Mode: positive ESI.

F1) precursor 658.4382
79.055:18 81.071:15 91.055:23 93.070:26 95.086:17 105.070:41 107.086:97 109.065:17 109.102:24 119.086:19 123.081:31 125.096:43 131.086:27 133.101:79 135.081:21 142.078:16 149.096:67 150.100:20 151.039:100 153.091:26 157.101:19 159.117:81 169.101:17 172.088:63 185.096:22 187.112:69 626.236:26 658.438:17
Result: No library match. No confident formula. By mass alone: 169.101 C13H13+, 159.117 C12H15+, 157.101 C12H13+, 149.096 C10H13O+, 135.081 C9H11O+, 133.101 C10H13+, 131.086 C10H11+, 125.096 C8H13O+, 123.081 C8H11O+, 119.086 C9H11+, 109.102 C8H13+, 109.065 C7H9O+, 107.086 C8H11+, 105.070 C8H9+, 95.086 C7H11+, 93.070 C7H9+, 91.055 C7H7+, 79.055 C6H7+. RT = 725 s

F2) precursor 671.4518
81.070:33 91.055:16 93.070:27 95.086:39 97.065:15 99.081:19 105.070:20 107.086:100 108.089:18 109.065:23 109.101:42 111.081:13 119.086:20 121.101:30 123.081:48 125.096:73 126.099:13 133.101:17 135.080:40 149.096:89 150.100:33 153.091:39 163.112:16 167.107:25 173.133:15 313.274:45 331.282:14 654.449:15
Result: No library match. Tentative formulas, best first: C40H63O8+, score 0.84. If right, neutral C40H62O8, [M+H]+. Assuming C40H63O8+: fragment formulas: 313.274 C19H37O3+, 173.133 C13H17+, 167.107 C10H15O2+, 163.112 C11H15O+, 153.091 C9H13O2+, 149.096 C10H13O+, 135.080 C9H11O+, 133.101 C10H13+, 125.096 C8H13O+, 123.081 C8H11O+, 121.101 C9H13+, 119.086 C9H11+, 111.081 C7H11O+, 109.101 C8H13+, 109.065 C7H9O+, 107.086 C8H11+, 105.070 C8H9+, 99.081 C6H11O+, 97.065 C6H9O+, 95.086 C7H11+, 93.070 C7H9+, 91.055 C7H7+, 81.070 C6H9+. RT = 728 s

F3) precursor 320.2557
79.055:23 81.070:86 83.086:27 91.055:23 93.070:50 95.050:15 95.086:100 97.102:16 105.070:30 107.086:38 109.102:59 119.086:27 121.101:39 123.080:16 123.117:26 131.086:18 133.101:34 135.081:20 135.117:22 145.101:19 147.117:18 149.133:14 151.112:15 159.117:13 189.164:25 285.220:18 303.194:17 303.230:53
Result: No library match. Tentative formulas, best first: C18H35NNaO2+, score 0.11. Neutral losses: NH3 to 303.230, H2O + NH3 to 285.220. By mass alone: 123.117 C9H15+, 119.086 C9H11+, 109.102 C8H13+, 107.086 C8H11+, 105.070 C8H9+, 97.102 C7H13+, 95.086 C7H11+, 95.050 C6H7O+, 93.070 C7H9+, 91.055 C7H7+, 83.086 C6H11+, 81.070 C6H9+. RT = 734 s

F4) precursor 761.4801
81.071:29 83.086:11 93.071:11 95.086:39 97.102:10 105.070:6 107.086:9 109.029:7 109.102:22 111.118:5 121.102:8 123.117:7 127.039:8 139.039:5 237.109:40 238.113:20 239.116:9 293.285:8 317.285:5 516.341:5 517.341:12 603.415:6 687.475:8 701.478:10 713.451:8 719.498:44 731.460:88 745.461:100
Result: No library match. No confident formula. By mass alone: 139.039 C7H7O3+, 127.039 C6H7O3+, 123.117 C9H15+, 121.102 C9H13+, 109.102 C8H13+, 109.029 C6H5O2+, 105.070 C8H9+, 97.102 C7H13+, 95.086 C7H11+, 93.071 C7H9+, 83.086 C6H11+, 81.071 C6H9+. RT = 743 s

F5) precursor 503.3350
79.055:5[C6H7+] 81.071:7[C6H9+] 83.050:9[C5H7O+] 83.086:8[C6H11+] 93.070:5[C7H9+] 95.086:8[C7H11+] 105.070:6[C8H9+] 107.086:44[C8H11+] 109.065:7[C7H9O+] 109.101:9[C8H13+] 121.101:8[C9H13+] 123.081:14[C8H11O+] 125.096:100[C8H13O+] 131.086:5[C10H11+] 135.081:4[C9H11O+] 135.117:5[C10H15+] 149.096:59[C10H13O+] 163.112:6[C11H15O+] 189.127:4[C13H17O+] 191.143:5[C13H19O+] 209.154:8[C13H21O2+] 247.169:17[C16H23O2+] 301.216:5[C20H29O2+] 319.226:8 425.305:6[C28H41O3+ (C2H6O3 lost)] 443.316:7[C28H43O4+ (C2H4O2 lost)]
Result: Best ion formula, uncertain: C30H47O6+. This scan alone may not settle the call. Estimated probability 0.85. RT = 748 s

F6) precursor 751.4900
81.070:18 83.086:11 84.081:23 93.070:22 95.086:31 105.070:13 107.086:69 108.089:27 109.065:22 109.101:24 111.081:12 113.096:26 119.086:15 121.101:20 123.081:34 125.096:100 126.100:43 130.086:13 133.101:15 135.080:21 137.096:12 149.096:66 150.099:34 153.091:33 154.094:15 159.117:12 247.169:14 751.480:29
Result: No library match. No confident formula. By mass alone: 159.117 C12H15+, 149.096 C10H13O+, 135.080 C9H11O+, 133.101 C10H13+, 130.086 C6H12NO2+, 125.096 C8H13O+, 123.081 C8H11O+, 121.101 C9H13+, 119.086 C9H11+, 113.096 C7H13O+, 111.081 C7H11O+, 109.101 C8H13+, 109.065 C7H9O+, 107.086 C8H11+, 105.070 C8H9+, 95.086 C7H11+, 93.070 C7H9+, 84.081 C5H10N+, 83.086 C6H11+, 81.070 C6H9+. RT = 750 s

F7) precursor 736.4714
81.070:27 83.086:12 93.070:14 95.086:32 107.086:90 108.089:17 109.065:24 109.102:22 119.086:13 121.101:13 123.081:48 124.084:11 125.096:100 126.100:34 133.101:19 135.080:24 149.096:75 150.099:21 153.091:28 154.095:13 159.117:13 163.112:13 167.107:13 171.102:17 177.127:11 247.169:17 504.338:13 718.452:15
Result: Likely formula C41H66O11 ([M+H]+, ion C41H67O11+). The selected precursor is its M+1 isotope peak. Estimated probability 0.75. RT = 752 s

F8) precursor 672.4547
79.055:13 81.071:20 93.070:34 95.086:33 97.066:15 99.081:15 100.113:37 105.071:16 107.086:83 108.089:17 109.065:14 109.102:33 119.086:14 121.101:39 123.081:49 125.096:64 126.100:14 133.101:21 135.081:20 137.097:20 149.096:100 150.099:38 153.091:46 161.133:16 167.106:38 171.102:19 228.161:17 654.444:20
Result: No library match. No confident formula. Neutral losses: H2O to 654.444. By mass alone: 171.102 C9H15O3+, 161.133 C12H17+, 149.096 C10H13O+, 137.097 C9H13O+, 135.081 C9H11O+, 133.101 C10H13+, 125.096 C8H13O+, 123.081 C8H11O+, 121.101 C9H13+, 119.086 C9H11+, 109.102 C8H13+, 109.065 C7H9O+, 107.086 C8H11+, 105.071 C8H9+, 100.113 C6H14N+, 95.086 C7H11+, 93.070 C7H9+. RT = 756 s

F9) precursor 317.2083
79.055:47[C6H7+] 81.070:69[C6H9+] 91.055:48[C7H7+] 93.070:59[C7H9+] 95.050:18[C6H7O+] 95.086:62[C7H11+] 97.065:24[C6H9O+] 105.070:52[C8H9+] 107.086:56[C8H11+] 109.102:38[C8H13+] 117.070:29[C9H9+] 119.086:59[C9H11+] 121.101:34[C9H13+] 131.086:50[C10H11+] 133.101:61[C10H13+] 135.117:29[C10H15+] 143.086:17[C11H11+] 145.101:36[C11H13+] 147.117:39[C11H15+] 149.096:18[C10H13O+] 159.117:29[C12H15+] 161.133:19[C12H17+] 171.117:24[C13H15+] 173.133:31[C13H17+] 187.148:21[C14H19+] 189.164:81[C14H21+] 283.205:25 301.216:100
Result: Best ion formula, uncertain: C18H30NaO3+. This ion alone may not settle the call. Estimated probability 0.85. RT = 758 s

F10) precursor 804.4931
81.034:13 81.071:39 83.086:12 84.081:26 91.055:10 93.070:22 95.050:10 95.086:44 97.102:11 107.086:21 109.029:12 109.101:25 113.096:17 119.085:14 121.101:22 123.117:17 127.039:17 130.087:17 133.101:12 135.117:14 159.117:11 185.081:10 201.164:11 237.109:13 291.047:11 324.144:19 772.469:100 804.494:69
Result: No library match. No confident formula. Neutral losses: CH4O to 772.469. By mass alone: 159.117 C12H15+, 135.117 C10H15+, 133.101 C10H13+, 130.087 C6H12NO2+, 127.039 C6H7O3+, 123.117 C9H15+, 121.101 C9H13+, 119.085 C9H11+, 113.096 C7H13O+, 109.101 C8H13+, 109.029 C6H5O2+, 107.086 C8H11+, 97.102 C7H13+, 95.086 C7H11+, 95.050 C6H7O+, 93.070 C7H9+, 91.055 C7H7+, 84.081 C5H10N+, 83.086 C6H11+, 81.071 C6H9+, 81.034 C5H5O+. RT = 758 s

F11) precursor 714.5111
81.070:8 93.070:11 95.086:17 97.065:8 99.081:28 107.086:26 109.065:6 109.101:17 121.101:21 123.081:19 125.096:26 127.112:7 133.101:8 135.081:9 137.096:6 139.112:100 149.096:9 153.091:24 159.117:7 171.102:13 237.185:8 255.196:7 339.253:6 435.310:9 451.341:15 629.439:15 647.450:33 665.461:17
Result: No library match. No confident formula. By mass alone: 171.102 C9H15O3+, 159.117 C12H15+, 149.096 C10H13O+, 139.112 C9H15O+, 137.096 C9H13O+, 135.081 C9H11O+, 133.101 C10H13+, 127.112 C8H15O+, 125.096 C8H13O+, 123.081 C8H11O+, 121.101 C9H13+, 109.101 C8H13+, 109.065 C7H9O+, 107.086 C8H11+, 99.081 C6H11O+, 97.065 C6H9O+, 95.086 C7H11+, 93.070 C7H9+, 81.070 C6H9+. RT = 760 s

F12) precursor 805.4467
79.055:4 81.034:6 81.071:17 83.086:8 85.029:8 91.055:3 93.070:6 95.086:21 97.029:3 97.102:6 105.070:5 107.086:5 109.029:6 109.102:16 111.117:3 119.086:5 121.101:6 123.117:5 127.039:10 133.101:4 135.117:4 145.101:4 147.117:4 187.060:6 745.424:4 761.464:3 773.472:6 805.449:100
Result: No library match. No confident formula. By mass alone: 147.117 C11H15+, 145.101 C11H13+, 135.117 C10H15+, 133.101 C10H13+, 127.039 C6H7O3+, 123.117 C9H15+, 121.101 C9H13+, 119.086 C9H11+, 111.117 C8H15+, 109.102 C8H13+, 109.029 C6H5O2+, 107.086 C8H11+, 105.070 C8H9+, 97.102 C7H13+, 97.029 C5H5O2+, 95.086 C7H11+, 93.070 C7H9+, 91.055 C7H7+, 85.029 C4H5O2+, 83.086 C6H11+, 81.071 C6H9+, 81.034 C5H5O+. RT = 763 s

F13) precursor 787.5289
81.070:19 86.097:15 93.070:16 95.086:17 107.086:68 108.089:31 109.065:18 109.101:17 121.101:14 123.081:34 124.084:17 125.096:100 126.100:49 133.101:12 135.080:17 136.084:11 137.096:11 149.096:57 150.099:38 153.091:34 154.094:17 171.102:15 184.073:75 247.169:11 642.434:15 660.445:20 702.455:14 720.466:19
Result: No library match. No confident formula. By mass alone: 171.102 C9H15O3+, 149.096 C10H13O+, 137.096 C9H13O+, 135.080 C9H11O+, 133.101 C10H13+, 125.096 C8H13O+, 123.081 C8H11O+, 121.101 C9H13+, 109.101 C8H13+, 109.065 C7H9O+, 107.086 C8H11+, 95.086 C7H11+, 93.070 C7H9+, 86.097 C5H12N+, 81.070 C6H9+. RT = 763 s

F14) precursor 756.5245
81.070:19[C6H9+] 93.070:22[C7H9+] 95.086:26[C7H11+] 107.086:84[C8H11+] 109.065:13[C7H9O+] 109.101:24[C8H13+] 119.086:12[C9H11+] 121.101:28[C9H13+] 123.081:45[C8H11O+] 125.096:100[C8H13O+] 133.101:15[C10H13+] 135.080:23[C9H11O+] 137.096:25[C9H13O+] 139.112:22[C9H15O+] 149.096:72[C10H13O+] 153.091:50[C9H13O2+] 167.107:38[C10H15O2+] 171.102:21[C9H15O3+] 177.127:14[C12H17O+] 221.153:11[C14H21O2+] 247.169:11[C16H23O2+] 279.195:12[C17H27O3+] 463.304:12 475.341:13[C29H47O5+] 653.441:19[C40H61O7+] 671.451:52[C40H63O8+ (CH11NO3 lost)] 689.461:27[C40H65O9+ (CH9NO2 lost)] 756.525:18[C41H74NO11+ precursor]
Result: Likely formula C41H70O11 ([M+NH4]+, ion C41H74NO11+). Estimated probability 0.96. RT = 764 s.
Ranked candidates for C41H70O11 [M+NH4]+: COC1CC(CC2CCC(C)C(C(C)C(=O)O)O2)OC2(OC(C)(C3CCC(C)(C4OC(C5OC(CO)(OC)C(C)CC5C)CC4C)O3)CC2C)C1C, p=0.08; COCC1(O)OC(C2CC(C)C(C3(C)CCC(C4(C)CC(C)C5(OC(CC6CCC(C)C(C(C)C(=O)O)O6)CC(OC)C5C)O4)O3)O2)C(C)CC1C, p=0.04; COC(=O)C(C)C1OC(CC2CC(OC)C(C)C3(O2)OC(C)(C2CCC(C)(C4OC(C5OC(O)(CO)C(C)CC5C)CC4C)O2)CC3C)CCC1C (in silico), p=0.04; COC1CC(CC(O)CCC(C)C=C(C)C(=O)O)OC2(OC(C)(C3CCC(C)(C4OC(C5OC(OC)(OC)C(C)CC5C)CC4C)O3)CC2C)C1C, p=0.04; something else, p=0.80

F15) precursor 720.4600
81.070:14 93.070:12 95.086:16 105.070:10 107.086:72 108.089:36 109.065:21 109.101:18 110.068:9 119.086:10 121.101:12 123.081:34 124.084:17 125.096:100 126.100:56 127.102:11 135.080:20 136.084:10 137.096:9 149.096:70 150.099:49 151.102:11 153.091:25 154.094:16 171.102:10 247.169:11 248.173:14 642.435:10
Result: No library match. No confident formula. By mass alone: 171.102 C9H15O3+, 149.096 C10H13O+, 137.096 C9H13O+, 135.080 C9H11O+, 125.096 C8H13O+, 123.081 C8H11O+, 121.101 C9H13+, 119.086 C9H11+, 109.101 C8H13+, 109.065 C7H9O+, 107.086 C8H11+, 105.070 C8H9+, 95.086 C7H11+, 93.070 C7H9+, 81.070 C6H9+. RT = 764 s

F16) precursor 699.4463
79.055:9[C6H7+] 81.070:14[C6H9+] 83.086:8[C6H11+] 93.070:15[C7H9+] 95.086:14[C7H11+] 97.065:11[C6H9O+] 105.070:9[C8H9+] 107.086:77[C8H11+] 109.065:24[C7H9O+] 109.101:12[C8H13+] 111.081:8[C7H11O+] 119.086:14[C9H11+] 121.101:11[C9H13+] 123.081:40[C8H11O+] 125.096:100[C8H13O+] 133.101:10[C10H13+] 135.080:25[C9H11O+] 137.096:10[C9H13O+] 149.096:73[C10H13O+] 153.091:35[C9H13O2+] 159.117:10[C12H15+] 163.112:11[C11H15O+] 165.091:17[C10H13O2+] 171.101:12[C9H15O3+] 247.169:24[C16H23O2+] 263.164:9 497.326:11[C31H45O5+] 621.414:7
Result: Best ion formula, uncertain: C41H63O9+. This ion alone may not settle the call. Estimated probability 0.68. RT = 765 s

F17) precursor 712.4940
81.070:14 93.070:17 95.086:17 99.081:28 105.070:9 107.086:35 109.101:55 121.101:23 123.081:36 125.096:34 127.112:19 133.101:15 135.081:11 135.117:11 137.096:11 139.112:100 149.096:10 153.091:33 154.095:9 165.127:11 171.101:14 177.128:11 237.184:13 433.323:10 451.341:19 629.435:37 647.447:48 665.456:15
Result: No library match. Tentative formulas, best first: C46H66NO5+, score 0.47. By mass alone: 149.096 C10H13O+, 139.112 C9H15O+, 137.096 C9H13O+, 135.117 C10H15+, 135.081 C9H11O+, 133.101 C10H13+, 127.112 C8H15O+, 125.096 C8H13O+, 123.081 C8H11O+, 121.101 C9H13+, 109.101 C8H13+, 107.086 C8H11+, 105.070 C8H9+, 99.081 C6H11O+, 95.086 C7H11+, 93.070 C7H9+, 81.070 C6H9+. RT = 767 s

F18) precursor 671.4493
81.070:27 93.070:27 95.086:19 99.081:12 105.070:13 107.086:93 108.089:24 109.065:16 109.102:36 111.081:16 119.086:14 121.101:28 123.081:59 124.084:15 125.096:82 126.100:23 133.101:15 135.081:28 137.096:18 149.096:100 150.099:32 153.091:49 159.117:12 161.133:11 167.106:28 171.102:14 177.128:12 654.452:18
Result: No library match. Tentative formulas, best first: C33H68O11P+, score 0.40; C38H64NaO8+, score 0.28. By mass alone: 171.102 C9H15O3+, 161.133 C12H17+, 159.117 C12H15+, 149.096 C10H13O+, 137.096 C9H13O+, 135.081 C9H11O+, 133.101 C10H13+, 125.096 C8H13O+, 123.081 C8H11O+, 121.101 C9H13+, 119.086 C9H11+, 111.081 C7H11O+, 109.102 C8H13+, 109.065 C7H9O+, 107.086 C8H11+, 105.070 C8H9+, 99.081 C6H11O+, 95.086 C7H11+, 93.070 C7H9+, 81.070 C6H9+. RT = 770 s

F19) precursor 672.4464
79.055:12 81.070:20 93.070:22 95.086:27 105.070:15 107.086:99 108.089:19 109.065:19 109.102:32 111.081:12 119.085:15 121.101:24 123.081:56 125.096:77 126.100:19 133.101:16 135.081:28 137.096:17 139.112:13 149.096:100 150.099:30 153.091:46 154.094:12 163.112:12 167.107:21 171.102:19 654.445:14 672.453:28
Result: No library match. Tentative formulas, best first: C39H62NO8+, score 0.67. If right, neutral C39H61NO8, [M+H]+. Assuming C39H62NO8+: assigned ions: 171.102 C9H15O3+, 167.107 C10H15O2+, 163.112 C11H15O+, 153.091 C9H13O2+, 149.096 C10H13O+, 139.112 C9H15O+, 137.096 C9H13O+, 135.081 C9H11O+, 133.101 C10H13+, 125.096 C8H13O+, 123.081 C8H11O+, 121.101 C9H13+, 119.085 C9H11+, 111.081 C7H11O+, 109.102 C8H13+, 109.065 C7H9O+, 107.086 C8H11+, 105.070 C8H9+, 95.086 C7H11+, 93.070 C7H9+, 81.070 C6H9+, 79.055 C6H7+. RT = 776 s

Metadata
MS platform: Q Exactive
Medium: YMS
Run type: medium control
Extract: methanol
Dataset: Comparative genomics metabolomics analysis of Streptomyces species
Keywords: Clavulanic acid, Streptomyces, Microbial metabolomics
